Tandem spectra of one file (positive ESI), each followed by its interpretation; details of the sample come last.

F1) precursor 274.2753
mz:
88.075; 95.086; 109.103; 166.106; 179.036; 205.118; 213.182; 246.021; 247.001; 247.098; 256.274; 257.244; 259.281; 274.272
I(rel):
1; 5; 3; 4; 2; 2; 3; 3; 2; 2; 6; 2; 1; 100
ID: Low-mass fragments fit 88.075 C4H10NO+. Elutes at 388 s.

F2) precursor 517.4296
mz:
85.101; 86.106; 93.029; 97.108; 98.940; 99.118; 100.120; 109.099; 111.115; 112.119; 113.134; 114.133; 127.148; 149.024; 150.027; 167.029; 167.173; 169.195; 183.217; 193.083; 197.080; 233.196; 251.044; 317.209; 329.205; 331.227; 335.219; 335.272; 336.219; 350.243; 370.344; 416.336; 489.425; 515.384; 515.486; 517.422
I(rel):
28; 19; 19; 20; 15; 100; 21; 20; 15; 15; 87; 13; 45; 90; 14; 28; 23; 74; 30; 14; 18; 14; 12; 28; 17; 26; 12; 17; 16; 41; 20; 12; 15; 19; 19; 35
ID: Low-mass fragments fit 169.195 C12H25+, 127.148 C9H19+, 99.118 C7H15+, 85.101 C6H13+. Elutes at 483 s.

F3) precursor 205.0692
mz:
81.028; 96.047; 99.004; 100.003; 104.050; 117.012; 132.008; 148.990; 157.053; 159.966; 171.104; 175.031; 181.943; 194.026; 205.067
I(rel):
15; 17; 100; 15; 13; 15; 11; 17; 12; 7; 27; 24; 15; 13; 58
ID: Unknown. Elutes at 372 s.

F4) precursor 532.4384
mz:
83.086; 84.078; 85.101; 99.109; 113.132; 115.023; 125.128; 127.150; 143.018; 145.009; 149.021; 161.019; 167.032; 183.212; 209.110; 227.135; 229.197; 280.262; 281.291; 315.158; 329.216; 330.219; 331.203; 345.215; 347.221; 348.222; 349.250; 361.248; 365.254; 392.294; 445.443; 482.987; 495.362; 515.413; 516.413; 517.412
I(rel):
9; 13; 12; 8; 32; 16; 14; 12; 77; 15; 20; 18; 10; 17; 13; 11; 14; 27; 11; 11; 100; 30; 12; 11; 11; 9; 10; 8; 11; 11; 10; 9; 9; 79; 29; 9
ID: Precursor loses NH3 to 515.413. Low-mass fragments fit 113.132 C8H17+, 85.101 C6H13+, 83.086 C6H11+. Elutes at 493 s.

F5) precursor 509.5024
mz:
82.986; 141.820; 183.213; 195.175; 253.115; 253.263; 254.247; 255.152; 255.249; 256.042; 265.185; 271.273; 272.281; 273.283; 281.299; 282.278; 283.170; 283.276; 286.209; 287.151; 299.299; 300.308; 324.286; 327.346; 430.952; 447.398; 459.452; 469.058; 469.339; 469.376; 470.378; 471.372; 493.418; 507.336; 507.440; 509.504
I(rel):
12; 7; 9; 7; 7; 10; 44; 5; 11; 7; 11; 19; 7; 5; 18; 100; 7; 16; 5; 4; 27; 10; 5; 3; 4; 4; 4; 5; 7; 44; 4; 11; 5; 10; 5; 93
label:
-; -; -; C13H23O+; -; C16H33N2+; C16H32NO+; -; -; -; -; C16H35N2O+; -; -; -; C18H36NO+; -; -; -; -; -; -; -; -; -; -; -; -; -; -; -; -; -; -; -; C32H65N2O2+ precursor
ID: Tentative composition C32H65N2O2+. Elutes at 456 s.
Chance of each structure for C32H64N2O2 [M+H]+: N-[2-(tetradecanoylamino)ethyl]hexadecanamide, CCCCCCCCCCCCCCCC(=O)NCCNC(=O)CCCCCCCCCCCCC 0.15; N-[4-(tetradecanoylamino)butyl]tetradecanamide, CCCCCCCCCCCCCC(=O)NCCCCNC(=O)CCCCCCCCCCCCC 0.08; not listed 0.77

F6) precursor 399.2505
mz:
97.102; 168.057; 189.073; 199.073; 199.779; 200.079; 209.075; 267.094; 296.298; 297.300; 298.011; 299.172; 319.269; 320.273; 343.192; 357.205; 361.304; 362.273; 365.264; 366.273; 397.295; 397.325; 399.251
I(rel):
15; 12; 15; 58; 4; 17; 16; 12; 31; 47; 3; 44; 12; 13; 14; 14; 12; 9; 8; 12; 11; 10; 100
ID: Precursor loses H2S to 365.264, C3H6 to 357.205. Low-mass fragments fit 97.102 C7H13+. Elutes at 406 s.

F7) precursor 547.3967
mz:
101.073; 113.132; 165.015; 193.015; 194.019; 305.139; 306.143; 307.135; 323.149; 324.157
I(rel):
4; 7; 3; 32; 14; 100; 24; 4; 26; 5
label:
-; C8H17+; -; -; -; C17H21O5+; -; -; C17H23O6+; -
ID: Likely formula C33H54O6 ([M+H]+, ion C33H55O6+). Likely class: Benzene and substituted derivatives. Elutes at 466 s.
Chance of each structure for C33H54O6 [M+H]+: Tris(2-ethylhexyl)trimellitate, CCCCC(CC)COC(=O)c1ccc(C(=O)OCC(CC)CCCC)c(C(=O)OCC(CC)CCCC)c1 0.30; trioctyl benzene-1,2,4-tricarboxylate, CCCCCCCCOC(=O)c1ccc(C(=O)OCCCCCCCC)c(C(=O)OCCCCCCCC)c1 0.14; tris(6-methylheptyl) benzene-1,2,4-tricarboxylate, CC(C)CCCCCOC(=O)c1ccc(C(=O)OCCCCCC(C)C)c(C(=O)OCCCCCC(C)C)c1 0.09; trioctan-2-yl benzene-1,2,4-tricarboxylate, CCCCCCC(C)OC(=O)c1ccc(C(=O)OC(C)CCCCCC)c(C(=O)OC(C)CCCCCC)c1 0.04; not listed 0.43

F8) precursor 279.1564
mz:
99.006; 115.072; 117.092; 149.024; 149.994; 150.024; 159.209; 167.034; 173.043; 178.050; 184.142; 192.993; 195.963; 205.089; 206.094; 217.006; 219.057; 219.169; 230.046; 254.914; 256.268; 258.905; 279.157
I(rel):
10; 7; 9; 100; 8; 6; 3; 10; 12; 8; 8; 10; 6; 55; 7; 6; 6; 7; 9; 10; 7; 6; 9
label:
-; -; C6H13O2+; C8H5O3+; -; -; -; C8H7O4+; -; -; -; -; -; -; -; -; -; -; -; -; -; -; C16H23O4+ precursor
ID: Tentative composition C16H23O4+. The call may need more than this one scan. Elutes at 567 s.

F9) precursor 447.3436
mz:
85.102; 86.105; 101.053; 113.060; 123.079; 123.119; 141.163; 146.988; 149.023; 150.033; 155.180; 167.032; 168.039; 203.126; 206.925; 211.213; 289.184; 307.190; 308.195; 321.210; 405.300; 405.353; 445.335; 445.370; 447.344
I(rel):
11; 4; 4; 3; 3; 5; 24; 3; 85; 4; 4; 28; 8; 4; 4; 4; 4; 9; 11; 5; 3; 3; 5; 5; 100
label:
C6H13+; -; -; -; -; -; C10H21+; -; C8H5O3+; -; C11H23+; -; -; C10H19O4+; -; -; -; C18H27O4+; -; -; -; -; -; -; C28H47O4+ precursor
ID: Tentative composition C28H47O4+. A better scan would help confirm this. Elutes at 240 s.

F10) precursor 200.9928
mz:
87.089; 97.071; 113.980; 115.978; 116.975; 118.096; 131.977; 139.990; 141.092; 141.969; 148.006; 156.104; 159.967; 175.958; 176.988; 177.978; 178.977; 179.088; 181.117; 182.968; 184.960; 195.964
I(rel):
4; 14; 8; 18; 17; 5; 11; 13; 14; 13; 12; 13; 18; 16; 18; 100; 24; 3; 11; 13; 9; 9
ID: Unknown. Elutes at 531 s.

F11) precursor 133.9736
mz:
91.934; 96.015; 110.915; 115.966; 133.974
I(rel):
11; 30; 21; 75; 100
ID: Tentative composition C3H4NOS2+. Elutes at 251 s.

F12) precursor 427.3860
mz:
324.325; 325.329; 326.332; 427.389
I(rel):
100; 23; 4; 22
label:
C21H42NO+; -; -; C25H51N2O3+ precursor
ID: [M+H]+ of C25H50N2O3; a weak lead is carboxymethyl-dimethyl-[3-(octadecanoylamino)propyl]azanium, CCCCCCCCCCCCCCCCCC(=O)NCCC[N+](C)(C)CC(=O)[O-] or something close to it. A better scan would help confirm this. Elutes at 411 s.
Chance of each structure for C25H50N2O3 [M+H]+: carboxymethyl-dimethyl-[3-(octadecanoylamino)propyl]azanium, CCCCCCCCCCCCCCCCCC(=O)NCCC[N+](C)(C)CC(=O)[O-] 0.51; CC(C)CCCCCCCCCCCCCCC(=O)NCCC[N+](C)(C)CC(=O)[O-] 0.03; not listed 0.46

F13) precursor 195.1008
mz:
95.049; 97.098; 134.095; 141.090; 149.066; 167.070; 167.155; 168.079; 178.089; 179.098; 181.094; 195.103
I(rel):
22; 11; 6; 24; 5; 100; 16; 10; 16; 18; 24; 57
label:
C6H7O+; -; -; C8H13O2+; -; C9H11O3+; -; C9H12O3+•; -; -; -; C11H15O3+ precursor
ID: Tentatively Butyl paraben, CCCCOC(=O)c1ccc(O)cc1 (C11H14O3, [M+H]+). Elutes at 399 s.
Chance of each structure for C11H14O3 [M+H]+: Butyl paraben, CCCCOC(=O)c1ccc(O)cc1 0.61; not listed 0.39

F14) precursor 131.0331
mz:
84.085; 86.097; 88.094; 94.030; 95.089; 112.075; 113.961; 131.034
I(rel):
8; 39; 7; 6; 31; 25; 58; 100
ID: Unknown. Elutes at 284 s.

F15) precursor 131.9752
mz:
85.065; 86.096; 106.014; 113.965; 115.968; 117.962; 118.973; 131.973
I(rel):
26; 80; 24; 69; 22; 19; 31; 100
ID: Precursor loses H2O to 113.965. Elutes at 558 s.

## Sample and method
Mass spectrometer: maXis
Sample metadata: run type: blank
Dataset: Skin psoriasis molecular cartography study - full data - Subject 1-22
